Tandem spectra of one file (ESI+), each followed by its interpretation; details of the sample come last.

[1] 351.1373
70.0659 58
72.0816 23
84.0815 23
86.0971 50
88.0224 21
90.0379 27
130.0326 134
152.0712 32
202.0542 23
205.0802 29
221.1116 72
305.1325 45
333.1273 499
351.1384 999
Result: Fragments with one fitting formula: 86.0971 C5H12N+, 70.0659 C4H8N+. Elutes at 2.3 min.

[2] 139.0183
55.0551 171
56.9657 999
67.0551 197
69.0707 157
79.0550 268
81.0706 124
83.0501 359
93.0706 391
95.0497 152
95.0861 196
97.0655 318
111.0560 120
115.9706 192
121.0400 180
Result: Likely calcium adduct ion: CaC4H7N2O+. A better scan would help confirm this. Elutes at 2.3 min.

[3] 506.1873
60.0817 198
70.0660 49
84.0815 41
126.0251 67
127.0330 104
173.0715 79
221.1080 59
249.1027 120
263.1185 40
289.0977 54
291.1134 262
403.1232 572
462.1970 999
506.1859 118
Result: Tentative composition C21H32NO13+. This spectrum alone may not be enough to confirm it. Elutes at 2.3 min.

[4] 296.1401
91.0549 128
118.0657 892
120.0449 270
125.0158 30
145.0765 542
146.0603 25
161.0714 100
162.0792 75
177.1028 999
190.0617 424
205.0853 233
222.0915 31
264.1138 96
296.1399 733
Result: Formula candidates: C17H18N3O2+ (score 0.82, explains 89%). The first would be C17H17N3O2 as [M+H]+. If C17H18N3O2+: main product ions: 264.1138 C16H14N3O+, 190.0617 C9H8N3O2+, 177.1028 C10H13N2O+, 161.0714 C9H9N2O+, 145.0765 C9H9N2+, 120.0449 C7H6NO+, 118.0657 C8H8N+, 91.0549 C7H7+. Elutes at 2.3 min.

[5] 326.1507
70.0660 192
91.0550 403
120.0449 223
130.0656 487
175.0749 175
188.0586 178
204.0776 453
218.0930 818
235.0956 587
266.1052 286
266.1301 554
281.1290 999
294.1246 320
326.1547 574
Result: Neutral losses: C2H4O2 to 266.1301. Fragments with one fitting formula: 130.0656 C9H8N+, 91.0550 C7H7+, 70.0660 C4H8N+. Possible markers: 130.0656 (indole methylene), 91.0550 (benzyl or tropylium), 70.0660 (proline immonium). Elutes at 2.3 min.

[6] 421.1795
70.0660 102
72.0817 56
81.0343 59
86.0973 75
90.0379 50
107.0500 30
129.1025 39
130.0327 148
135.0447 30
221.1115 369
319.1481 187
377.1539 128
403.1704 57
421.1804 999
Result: Formula candidates: C21H29N2O5S+ (score 0.82, explains 90%). The first would be C21H28N2O5S as [M+H]+. If C21H29N2O5S+: main product ions: 403.1704 C21H27N2O4S+, 377.1539 C19H25N2O4S+, 221.1115 C12H17N2S+, 135.0447 C8H7O2+, 130.0327 C5H8NOS+, 129.1025 C6H13N2O+, 107.0500 C7H7O+, 90.0379 C3H8NS+, 86.0973 C5H12N+, 81.0343 C5H5O+, 72.0817 C4H10N+, 70.0660 C4H8N+. Neutral losses: H2O to 403.1704. Elutes at 2.3 min.

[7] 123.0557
53.0395 9 C4H5+
67.0551 13 C5H7+
78.0347 6
80.0503 176 C5H6N+
81.0707 9
95.0499 114
95.0863 9
96.0451 55 C5H6NO+
100.0250 12
105.0454 5
106.0294 13 C6H4NO+
123.0558 999 C6H7N2O+ (precursor)
Result: [M+H]+ of C6H6N2O; a weak lead is Nicotinamide, NC(=O)c1cccnc1 or something close to it. Class: Pyridines and derivatives. Elutes at 2.3 min.
Ranked candidates for C6H6N2O [M+H]+: Nicotinamide, NC(=O)c1cccnc1, p=48%; none of these, p=52%

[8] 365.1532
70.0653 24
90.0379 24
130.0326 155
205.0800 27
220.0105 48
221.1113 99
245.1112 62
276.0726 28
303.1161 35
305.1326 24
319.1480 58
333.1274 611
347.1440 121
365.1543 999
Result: Formula candidates: C18H25N2O4S+ (score 0.84, explains 80%). The first would be C18H24N2O4S as [M+H]+. If C18H25N2O4S+: fragment formulas: 347.1440 C18H23N2O3S+, 333.1274 C17H21N2O3S+, 221.1113 C12H17N2S+, 205.0800 C11H13N2S+, 130.0326 C5H8NOS+. Neutral losses: H2O to 347.1440. Elutes at 2.3 min.

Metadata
Organism: Mus musculus
Instrument: Q Exactive Plus
Run details: treatment: influenza A virus infection; method: C8 reverse phase, positive polarity, ddMS2, Q Exactive Plus; material: lung tissue; health: influenza; latitude and longitude as deposited: 35.19 N, 97.44 W; extract: methanol-water then dichloromethane-methanol
Study: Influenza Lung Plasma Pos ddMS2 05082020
